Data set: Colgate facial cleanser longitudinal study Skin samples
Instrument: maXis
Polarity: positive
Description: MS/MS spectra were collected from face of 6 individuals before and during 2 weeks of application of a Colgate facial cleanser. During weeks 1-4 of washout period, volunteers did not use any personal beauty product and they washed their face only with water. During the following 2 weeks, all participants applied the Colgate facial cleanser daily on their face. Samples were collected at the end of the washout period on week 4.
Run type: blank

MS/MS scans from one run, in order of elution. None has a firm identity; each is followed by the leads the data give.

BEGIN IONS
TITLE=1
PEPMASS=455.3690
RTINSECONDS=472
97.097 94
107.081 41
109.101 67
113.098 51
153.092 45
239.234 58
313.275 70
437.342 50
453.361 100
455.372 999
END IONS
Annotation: Best ion formula, uncertain: C27H51O5+. This ion alone may not settle the call.

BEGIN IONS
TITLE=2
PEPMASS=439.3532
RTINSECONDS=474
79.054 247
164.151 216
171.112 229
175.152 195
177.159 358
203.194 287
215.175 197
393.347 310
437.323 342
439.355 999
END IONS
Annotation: Best ion formula, uncertain: C30H47O2+. This scan alone may not settle the call. Much of the strong signal is not assigned to this ion.

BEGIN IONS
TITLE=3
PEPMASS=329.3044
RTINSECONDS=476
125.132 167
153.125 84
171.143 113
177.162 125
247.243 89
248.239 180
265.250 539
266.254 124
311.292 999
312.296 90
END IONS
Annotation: Likely formula C20H40O3 ([M+H]+, ion C20H41O3+). (p = 0.77).
Possible structures for C20H40O3 [M+H]+ (probability): 0.31 Glycol stearate, CCCCCCCCCCCCCCCCCC(=O)OCCO; 0.20 omega-hydroxy-3,7,11,15-tetramethyl-hexadecanoate, CC(CO)CCCC(C)CCCC(C)CCCC(C)CC(=O)O; 0.07 3-hydroxyeicosanoate, CCCCCCCCCCCCCCCCCC(O)CC(=O)O; 0.05 15-hydroxyicosanoic acid, CCCCCC(O)CCCCCCCCCCCCCC(=O)O; 0.05 ethyl 12-hydroxyoctadecanoate, CCCCCCC(O)CCCCCCCCCCC(=O)OCC; 0.32 other
Annotated peaks: 311.292 C20H39O2+ (loss of H2O); 265.250 C18H33O+ (loss of C2H8O2); 247.243 C18H31+ (loss of C2H10O3); 125.132 C9H17+

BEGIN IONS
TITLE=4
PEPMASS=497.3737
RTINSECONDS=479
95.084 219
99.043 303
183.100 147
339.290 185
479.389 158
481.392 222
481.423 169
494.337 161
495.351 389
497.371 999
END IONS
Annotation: No formula scored well. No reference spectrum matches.

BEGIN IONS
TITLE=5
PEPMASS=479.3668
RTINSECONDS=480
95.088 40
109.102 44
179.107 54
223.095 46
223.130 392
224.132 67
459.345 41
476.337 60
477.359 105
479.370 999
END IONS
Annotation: Fragments with one fitting formula: 109.102 C8H13+. Ranked ion formulas (unconfirmed): C24H51N2O7+ (score 0.12, explains 63%). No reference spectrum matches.

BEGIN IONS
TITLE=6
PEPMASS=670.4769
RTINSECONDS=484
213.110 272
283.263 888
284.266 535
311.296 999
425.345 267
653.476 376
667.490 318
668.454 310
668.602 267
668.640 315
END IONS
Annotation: No formula scored well. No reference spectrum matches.

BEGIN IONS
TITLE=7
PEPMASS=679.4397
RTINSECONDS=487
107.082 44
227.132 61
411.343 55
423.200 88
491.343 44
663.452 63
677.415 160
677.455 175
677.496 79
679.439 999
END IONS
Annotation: Best ion formula, uncertain: C36H64NaO10+. This ion alone may not settle the call.

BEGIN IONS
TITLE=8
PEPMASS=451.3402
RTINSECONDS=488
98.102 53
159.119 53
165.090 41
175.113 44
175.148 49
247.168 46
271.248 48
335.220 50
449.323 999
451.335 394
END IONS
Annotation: Best ion formula, uncertain: C27H47O5+.

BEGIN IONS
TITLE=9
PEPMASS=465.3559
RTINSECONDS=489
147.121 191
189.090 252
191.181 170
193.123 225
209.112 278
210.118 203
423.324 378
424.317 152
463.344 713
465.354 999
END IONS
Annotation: Best ion formula, uncertain: C28H49O5+.

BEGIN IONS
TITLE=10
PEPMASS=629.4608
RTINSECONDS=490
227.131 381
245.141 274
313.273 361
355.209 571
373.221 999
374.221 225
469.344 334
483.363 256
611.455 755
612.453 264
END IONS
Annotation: No formula scored well. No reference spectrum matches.

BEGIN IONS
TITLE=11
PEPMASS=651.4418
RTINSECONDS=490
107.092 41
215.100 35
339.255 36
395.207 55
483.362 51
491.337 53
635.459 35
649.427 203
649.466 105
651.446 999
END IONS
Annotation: No formula scored well. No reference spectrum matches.

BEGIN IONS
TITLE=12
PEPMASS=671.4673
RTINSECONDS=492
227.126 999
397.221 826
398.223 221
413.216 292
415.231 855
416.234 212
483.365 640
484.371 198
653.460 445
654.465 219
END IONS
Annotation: Best ion formula, uncertain: C37H67O10+.
Annotated peaks: 653.460 C37H65O9+ (loss of H2O); 483.365 C28H51O6+; 415.231 C21H35O8+; 413.216 C21H33O8+; 397.221 C21H33O7+; 227.126 C12H19O4+

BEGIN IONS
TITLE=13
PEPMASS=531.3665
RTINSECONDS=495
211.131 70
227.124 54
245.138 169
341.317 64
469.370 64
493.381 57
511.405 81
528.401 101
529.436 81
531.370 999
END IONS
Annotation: No formula scored well. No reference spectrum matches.

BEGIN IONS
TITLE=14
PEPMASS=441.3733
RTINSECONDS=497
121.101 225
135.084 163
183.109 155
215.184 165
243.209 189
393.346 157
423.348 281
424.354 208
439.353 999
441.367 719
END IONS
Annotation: Fragments with one fitting formula: 121.101 C9H13+. Ranked ion formulas (unconfirmed): C30H49O2+ (score 0.33, explains 32%). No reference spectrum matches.

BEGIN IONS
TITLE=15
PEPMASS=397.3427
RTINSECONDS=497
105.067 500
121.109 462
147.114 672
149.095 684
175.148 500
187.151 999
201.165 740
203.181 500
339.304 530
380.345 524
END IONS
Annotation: No formula scored well. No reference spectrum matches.

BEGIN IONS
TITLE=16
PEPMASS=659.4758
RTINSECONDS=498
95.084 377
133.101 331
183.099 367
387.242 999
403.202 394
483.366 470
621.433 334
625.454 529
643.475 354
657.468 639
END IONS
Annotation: Fragments with one fitting formula: 133.101 C10H13+. No formula scored well. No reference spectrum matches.

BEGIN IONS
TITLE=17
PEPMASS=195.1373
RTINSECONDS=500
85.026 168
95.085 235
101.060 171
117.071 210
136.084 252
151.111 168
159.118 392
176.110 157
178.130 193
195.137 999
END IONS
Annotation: Best ion formula, uncertain: C12H19O2+.

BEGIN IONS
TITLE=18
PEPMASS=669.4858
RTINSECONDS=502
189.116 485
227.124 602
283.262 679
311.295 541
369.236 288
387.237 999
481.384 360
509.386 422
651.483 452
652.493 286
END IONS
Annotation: No formula scored well. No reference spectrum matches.

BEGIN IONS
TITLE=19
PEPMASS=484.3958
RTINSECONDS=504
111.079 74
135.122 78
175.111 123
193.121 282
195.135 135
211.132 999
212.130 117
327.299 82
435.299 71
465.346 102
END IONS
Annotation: Best ion formula, uncertain: C28H54NO5+. This scan alone may not settle the call. (p = 0.72).
Annotated peaks: 211.132 C12H19O3+; 193.121 C12H17O2+; 175.111 C12H15O+; 111.079 C7H11O+

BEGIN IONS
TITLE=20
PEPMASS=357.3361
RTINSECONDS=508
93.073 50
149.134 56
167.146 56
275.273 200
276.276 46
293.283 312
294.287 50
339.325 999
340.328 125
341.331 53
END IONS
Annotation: Likely formula C22H44O3 ([M+H]+, ion C22H45O3+). (p = 0.79).
Annotated peaks: 339.325 C22H43O2+ (loss of H2O); 293.283 C20H37O+ (loss of C2H8O2); 275.273 C20H35+ (loss of C2H10O3)

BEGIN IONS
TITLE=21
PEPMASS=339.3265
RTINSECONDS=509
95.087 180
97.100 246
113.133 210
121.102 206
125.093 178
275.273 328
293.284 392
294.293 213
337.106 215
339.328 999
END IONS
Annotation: Best ion formula, uncertain: C22H43O2+.

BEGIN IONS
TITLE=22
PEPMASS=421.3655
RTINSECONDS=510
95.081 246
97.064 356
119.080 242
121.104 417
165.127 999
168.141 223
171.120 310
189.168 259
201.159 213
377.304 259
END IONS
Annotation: Best ion formula, uncertain: C27H49O3+. Much of the strong signal is not assigned to this ion.

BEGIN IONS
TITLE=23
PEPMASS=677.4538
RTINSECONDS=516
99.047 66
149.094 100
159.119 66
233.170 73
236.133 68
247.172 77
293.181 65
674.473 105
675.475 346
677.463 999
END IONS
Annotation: No formula scored well. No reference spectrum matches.

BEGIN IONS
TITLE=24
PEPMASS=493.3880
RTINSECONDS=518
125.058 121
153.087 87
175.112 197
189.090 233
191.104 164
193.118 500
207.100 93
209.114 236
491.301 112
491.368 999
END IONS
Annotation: No formula scored well. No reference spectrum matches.

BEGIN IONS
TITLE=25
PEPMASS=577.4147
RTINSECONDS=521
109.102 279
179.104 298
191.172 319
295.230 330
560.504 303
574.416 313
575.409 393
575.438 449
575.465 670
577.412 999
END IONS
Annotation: Fragments with one fitting formula: 109.102 C8H13+. No formula scored well. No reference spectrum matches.

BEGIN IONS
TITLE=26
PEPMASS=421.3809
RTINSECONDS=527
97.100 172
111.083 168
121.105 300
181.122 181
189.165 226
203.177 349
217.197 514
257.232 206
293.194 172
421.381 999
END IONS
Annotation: Fragments with one fitting formula: 97.100 C7H13+. No formula scored well. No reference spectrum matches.

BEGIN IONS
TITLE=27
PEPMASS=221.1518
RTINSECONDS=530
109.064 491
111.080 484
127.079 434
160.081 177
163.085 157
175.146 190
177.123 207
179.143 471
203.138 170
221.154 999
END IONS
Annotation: Possibly a dimer of the ion at 111.080. Neutral losses: CH2O2 to 175.146. Ranked ion formulas (unconfirmed): C14H21O2+ (score 0.69, explains 41%). Assuming C14H21O2+: main product ions: 179.143 C12H19O+, 175.146 C13H19+, 111.080 C7H11O+, 109.064 C7H9O+. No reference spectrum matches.

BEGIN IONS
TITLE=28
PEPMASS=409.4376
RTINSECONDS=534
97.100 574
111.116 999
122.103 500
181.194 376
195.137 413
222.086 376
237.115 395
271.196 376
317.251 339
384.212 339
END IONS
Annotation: Fragments with one fitting formula: 111.116 C8H15+, 97.100 C7H13+. No formula scored well. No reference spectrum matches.

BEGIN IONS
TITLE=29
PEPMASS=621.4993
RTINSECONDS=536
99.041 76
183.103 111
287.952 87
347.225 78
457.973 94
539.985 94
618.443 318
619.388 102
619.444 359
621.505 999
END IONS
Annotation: No formula scored well. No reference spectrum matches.

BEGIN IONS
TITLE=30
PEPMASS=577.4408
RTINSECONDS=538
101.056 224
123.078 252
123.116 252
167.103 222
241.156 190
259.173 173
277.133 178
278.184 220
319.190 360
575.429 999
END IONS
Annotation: No formula scored well. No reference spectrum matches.

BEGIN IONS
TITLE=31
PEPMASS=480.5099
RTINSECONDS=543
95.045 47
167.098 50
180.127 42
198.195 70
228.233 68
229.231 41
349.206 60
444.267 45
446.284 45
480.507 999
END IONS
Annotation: No formula scored well. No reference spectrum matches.

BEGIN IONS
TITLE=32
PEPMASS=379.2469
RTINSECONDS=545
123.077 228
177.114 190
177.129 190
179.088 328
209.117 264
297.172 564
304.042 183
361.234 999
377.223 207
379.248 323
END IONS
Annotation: Best ion formula, uncertain: C22H35O5+. This scan alone may not settle the call. Much of the strong signal is not assigned to this ion.

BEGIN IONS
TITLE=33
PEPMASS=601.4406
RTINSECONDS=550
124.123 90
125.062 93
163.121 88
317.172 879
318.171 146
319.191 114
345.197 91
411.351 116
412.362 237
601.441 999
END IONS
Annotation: Best ion formula, uncertain: C37H61O6+. This scan alone may not settle the call. (p = 0.56).
Annotated peaks: 601.441 precursor; 319.191 C19H27O4+; 317.172 C19H25O4+

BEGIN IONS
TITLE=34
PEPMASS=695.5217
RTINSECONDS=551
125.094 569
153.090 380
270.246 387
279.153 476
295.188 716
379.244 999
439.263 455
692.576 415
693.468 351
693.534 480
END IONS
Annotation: No formula scored well. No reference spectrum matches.
